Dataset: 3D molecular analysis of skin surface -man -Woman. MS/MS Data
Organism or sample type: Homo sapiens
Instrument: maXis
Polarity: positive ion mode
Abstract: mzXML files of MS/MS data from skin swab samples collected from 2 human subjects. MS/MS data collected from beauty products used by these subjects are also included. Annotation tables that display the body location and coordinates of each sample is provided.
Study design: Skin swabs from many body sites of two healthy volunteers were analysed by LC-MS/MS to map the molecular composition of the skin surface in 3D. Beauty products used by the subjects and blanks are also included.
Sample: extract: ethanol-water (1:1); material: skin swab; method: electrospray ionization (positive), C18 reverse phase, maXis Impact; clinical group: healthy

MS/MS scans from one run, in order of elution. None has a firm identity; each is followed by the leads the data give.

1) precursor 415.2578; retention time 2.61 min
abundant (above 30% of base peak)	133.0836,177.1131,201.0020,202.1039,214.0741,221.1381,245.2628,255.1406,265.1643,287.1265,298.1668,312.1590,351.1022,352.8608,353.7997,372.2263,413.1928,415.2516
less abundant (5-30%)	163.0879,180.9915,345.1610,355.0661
Tentative composition C18H39O10+. This scan alone may not settle the call. Much of the strong signal is not assigned to this ion.

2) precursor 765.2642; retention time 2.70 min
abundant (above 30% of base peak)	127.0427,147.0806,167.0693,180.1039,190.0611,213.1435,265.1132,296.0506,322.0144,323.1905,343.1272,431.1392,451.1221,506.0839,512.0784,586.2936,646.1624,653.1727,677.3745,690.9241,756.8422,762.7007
Tentative composition C34H46NaO18+. This ion alone may not settle the call.
Assigned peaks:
343.1272 C21H20NaO3+
147.0806 C10H11O+

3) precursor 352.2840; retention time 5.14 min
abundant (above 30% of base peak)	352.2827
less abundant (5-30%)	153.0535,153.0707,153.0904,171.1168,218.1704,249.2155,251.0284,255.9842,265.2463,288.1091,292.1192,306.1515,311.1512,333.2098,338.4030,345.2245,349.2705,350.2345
Tentative composition C19H39NNaO3+. This ion alone may not settle the call.

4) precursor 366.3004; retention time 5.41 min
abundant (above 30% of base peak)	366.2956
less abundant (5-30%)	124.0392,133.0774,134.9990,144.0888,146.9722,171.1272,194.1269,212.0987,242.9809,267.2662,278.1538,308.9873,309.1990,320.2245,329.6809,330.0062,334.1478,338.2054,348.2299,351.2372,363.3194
Tentative composition C20H41NNaO3+. This ion alone may not settle the call. Much of the strong signal is not assigned to this ion.

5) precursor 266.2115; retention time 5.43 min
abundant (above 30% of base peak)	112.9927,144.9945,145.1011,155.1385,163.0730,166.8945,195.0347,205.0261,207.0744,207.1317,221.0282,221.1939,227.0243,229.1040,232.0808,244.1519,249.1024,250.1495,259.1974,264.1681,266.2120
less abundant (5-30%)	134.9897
Tentative composition C14H29NNaO2+. This ion alone may not settle the call. Much of the strong signal is not assigned to this ion.

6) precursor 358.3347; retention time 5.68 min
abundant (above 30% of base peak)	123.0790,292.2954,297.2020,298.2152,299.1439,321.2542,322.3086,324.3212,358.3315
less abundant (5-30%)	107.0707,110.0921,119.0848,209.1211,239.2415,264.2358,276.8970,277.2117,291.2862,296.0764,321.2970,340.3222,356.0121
Tentative composition C21H44NO3+. This scan alone may not settle the call. Much of the strong signal is not assigned to this ion.

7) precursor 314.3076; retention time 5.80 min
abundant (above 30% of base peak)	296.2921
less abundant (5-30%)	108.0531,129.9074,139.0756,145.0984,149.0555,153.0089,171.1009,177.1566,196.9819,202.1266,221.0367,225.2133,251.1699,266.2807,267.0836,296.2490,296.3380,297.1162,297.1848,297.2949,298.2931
Tentative composition C19H40NO2+. This scan alone may not settle the call.
Assigned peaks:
296.2921 C19H38NO+ (H2O lost)

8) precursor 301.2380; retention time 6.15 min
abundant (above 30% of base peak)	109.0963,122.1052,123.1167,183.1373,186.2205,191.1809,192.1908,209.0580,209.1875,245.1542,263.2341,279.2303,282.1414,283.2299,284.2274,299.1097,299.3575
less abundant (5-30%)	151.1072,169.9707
Tentatively the lipid MG 14:1 (C17H32O4, [M+H]+). Much of the strong signal is not assigned to this ion.
